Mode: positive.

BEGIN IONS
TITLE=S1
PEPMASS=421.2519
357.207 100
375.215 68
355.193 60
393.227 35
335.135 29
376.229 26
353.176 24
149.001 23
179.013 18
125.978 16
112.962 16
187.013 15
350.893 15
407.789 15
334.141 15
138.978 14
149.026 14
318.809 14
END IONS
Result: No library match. No formula scored well. Losses from the precursor: CH3NO to 376.229. Eluted at 10.8 min.

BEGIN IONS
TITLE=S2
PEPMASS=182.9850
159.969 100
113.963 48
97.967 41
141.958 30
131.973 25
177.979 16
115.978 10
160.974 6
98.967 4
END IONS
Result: Reads as inorganic or metal-containing ion. Estimated probability 0.80. Eluted at 10.8 min.

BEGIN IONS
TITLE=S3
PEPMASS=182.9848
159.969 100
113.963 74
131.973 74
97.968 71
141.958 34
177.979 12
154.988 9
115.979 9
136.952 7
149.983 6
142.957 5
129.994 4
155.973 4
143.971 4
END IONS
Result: Reads as inorganic or metal-containing ion. Estimated probability 0.80. Eluted at 10.8 min.

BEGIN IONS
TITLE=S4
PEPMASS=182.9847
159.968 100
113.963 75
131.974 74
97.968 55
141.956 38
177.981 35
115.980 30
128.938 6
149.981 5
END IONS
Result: Reads as inorganic or metal-containing ion. Estimated probability 0.80. Eluted at 10.8 min.

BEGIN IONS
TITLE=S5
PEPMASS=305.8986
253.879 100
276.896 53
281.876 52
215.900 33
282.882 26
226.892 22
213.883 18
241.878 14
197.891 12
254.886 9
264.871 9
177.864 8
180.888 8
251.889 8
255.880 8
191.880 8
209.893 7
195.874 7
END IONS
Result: Reads as inorganic or metal-containing ion. Estimated probability 0.80. Eluted at 10.8 min.

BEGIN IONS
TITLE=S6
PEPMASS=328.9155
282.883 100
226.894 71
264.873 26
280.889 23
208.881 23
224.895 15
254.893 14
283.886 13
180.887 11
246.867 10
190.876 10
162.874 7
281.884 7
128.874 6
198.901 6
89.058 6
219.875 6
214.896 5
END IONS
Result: Reads as inorganic or metal-containing ion. Estimated probability 0.80. Eluted at 10.8 min.

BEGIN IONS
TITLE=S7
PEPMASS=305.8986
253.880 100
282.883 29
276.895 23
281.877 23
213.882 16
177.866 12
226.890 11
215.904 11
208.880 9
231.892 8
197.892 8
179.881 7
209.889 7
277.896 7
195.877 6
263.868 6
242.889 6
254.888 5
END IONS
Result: Reads as inorganic or metal-containing ion. Estimated probability 0.80. Eluted at 10.8 min.

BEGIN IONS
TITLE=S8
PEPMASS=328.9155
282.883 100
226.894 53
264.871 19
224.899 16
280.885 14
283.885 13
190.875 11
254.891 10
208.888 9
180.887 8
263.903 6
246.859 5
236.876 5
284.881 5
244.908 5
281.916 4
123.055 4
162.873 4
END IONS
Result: Reads as inorganic or metal-containing ion. Estimated probability 0.80. Eluted at 10.8 min.

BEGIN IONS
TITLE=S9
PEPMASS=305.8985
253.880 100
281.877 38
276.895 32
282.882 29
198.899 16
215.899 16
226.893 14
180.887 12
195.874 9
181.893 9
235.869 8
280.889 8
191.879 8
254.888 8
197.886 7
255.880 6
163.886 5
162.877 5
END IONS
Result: Reads as inorganic or metal-containing ion. Estimated probability 0.80. Eluted at 10.9 min.

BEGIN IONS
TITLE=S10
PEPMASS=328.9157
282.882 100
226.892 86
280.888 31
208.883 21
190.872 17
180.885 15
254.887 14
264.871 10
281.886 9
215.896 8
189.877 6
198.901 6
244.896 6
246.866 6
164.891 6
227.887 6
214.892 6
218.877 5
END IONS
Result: Reads as inorganic or metal-containing ion. Estimated probability 0.80. Eluted at 10.9 min.

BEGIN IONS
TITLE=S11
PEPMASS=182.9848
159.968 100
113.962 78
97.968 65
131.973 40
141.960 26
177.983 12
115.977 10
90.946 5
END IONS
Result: Reads as inorganic or metal-containing ion. Estimated probability 0.80. Eluted at 10.9 min.

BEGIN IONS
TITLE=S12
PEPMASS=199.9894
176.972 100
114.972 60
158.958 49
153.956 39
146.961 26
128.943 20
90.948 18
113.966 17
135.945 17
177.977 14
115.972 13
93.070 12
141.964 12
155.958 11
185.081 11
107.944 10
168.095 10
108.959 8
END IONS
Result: Reads as inorganic or metal-containing ion. Estimated probability 0.80. Eluted at 10.9 min.

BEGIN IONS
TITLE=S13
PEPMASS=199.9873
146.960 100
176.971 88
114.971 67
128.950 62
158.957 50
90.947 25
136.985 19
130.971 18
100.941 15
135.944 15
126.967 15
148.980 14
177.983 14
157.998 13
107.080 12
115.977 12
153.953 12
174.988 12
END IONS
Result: Reads as inorganic or metal-containing ion. Estimated probability 0.80. Eluted at 11.0 min.

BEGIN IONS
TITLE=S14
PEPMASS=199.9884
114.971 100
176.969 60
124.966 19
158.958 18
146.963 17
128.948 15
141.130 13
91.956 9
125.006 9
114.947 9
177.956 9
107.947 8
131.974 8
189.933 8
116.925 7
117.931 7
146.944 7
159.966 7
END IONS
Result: Reads as inorganic or metal-containing ion. Estimated probability 0.80. Eluted at 11.0 min.

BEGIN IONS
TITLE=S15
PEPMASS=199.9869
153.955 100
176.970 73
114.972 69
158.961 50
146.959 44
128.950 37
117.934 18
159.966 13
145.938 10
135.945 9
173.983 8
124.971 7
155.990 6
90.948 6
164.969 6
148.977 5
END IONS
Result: Reads as inorganic or metal-containing ion. Estimated probability 0.80. Eluted at 11.0 min.

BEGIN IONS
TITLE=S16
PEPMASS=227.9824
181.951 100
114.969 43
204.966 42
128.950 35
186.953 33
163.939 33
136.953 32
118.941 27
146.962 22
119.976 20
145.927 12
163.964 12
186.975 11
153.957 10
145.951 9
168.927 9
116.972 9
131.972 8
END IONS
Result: Reads as inorganic or metal-containing ion. Estimated probability 0.80. Eluted at 11.0 min.

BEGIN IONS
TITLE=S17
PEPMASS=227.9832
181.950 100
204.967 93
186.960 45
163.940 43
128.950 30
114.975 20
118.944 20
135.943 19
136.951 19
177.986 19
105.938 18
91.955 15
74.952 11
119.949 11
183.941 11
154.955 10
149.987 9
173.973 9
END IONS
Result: Reads as inorganic or metal-containing ion. Estimated probability 0.80. Eluted at 11.0 min.

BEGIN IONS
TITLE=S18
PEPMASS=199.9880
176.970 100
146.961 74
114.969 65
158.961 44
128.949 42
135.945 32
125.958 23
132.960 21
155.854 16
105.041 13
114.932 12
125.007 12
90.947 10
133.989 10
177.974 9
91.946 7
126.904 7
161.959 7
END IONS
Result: Reads as inorganic or metal-containing ion. Estimated probability 0.80. Eluted at 11.0 min.

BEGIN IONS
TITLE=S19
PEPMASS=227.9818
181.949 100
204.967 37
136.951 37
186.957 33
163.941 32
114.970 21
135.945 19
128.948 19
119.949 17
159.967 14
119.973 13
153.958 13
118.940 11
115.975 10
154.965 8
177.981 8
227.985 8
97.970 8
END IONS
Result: Reads as inorganic or metal-containing ion. Estimated probability 0.80. Eluted at 11.0 min.

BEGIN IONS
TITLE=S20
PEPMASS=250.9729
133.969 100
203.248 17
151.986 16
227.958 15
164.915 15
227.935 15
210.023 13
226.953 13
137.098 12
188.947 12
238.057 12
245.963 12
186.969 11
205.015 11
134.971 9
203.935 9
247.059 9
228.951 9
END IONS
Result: Reads as inorganic or metal-containing ion. This scan alone may not settle the call. Estimated probability 0.78. Eluted at 11.0 min.

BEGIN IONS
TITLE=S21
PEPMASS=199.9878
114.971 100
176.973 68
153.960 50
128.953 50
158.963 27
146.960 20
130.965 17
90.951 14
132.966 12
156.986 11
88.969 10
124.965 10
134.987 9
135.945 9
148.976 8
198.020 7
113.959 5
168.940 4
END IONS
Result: Reads as inorganic or metal-containing ion. Estimated probability 0.80. Eluted at 11.1 min.

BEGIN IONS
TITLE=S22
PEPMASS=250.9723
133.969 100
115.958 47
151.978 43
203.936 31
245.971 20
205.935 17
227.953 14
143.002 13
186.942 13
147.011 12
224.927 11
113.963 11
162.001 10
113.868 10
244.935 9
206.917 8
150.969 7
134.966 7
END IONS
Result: Reads as inorganic or metal-containing ion. Estimated probability 0.80. Eluted at 11.1 min.

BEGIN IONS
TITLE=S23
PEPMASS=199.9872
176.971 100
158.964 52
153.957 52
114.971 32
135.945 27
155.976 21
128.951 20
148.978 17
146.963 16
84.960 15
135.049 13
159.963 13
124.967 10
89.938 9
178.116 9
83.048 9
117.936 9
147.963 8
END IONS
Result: Reads as inorganic or metal-containing ion. Estimated probability 0.80. Eluted at 11.1 min.

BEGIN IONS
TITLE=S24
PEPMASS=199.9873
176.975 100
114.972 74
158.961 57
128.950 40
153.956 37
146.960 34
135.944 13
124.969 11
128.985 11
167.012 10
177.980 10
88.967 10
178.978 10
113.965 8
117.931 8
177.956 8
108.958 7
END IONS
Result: Reads as inorganic or metal-containing ion. Estimated probability 0.80. Eluted at 11.1 min.

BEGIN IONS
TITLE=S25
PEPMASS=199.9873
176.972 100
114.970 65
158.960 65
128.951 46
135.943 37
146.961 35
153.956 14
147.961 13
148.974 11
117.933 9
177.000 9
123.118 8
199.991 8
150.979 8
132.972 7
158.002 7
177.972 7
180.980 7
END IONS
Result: Reads as inorganic or metal-containing ion. Estimated probability 0.80. Eluted at 11.1 min.

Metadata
Organism: Homo sapiens
Mass spectrometer: maXis
Run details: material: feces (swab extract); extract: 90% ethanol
Project: AMG 500 09202016
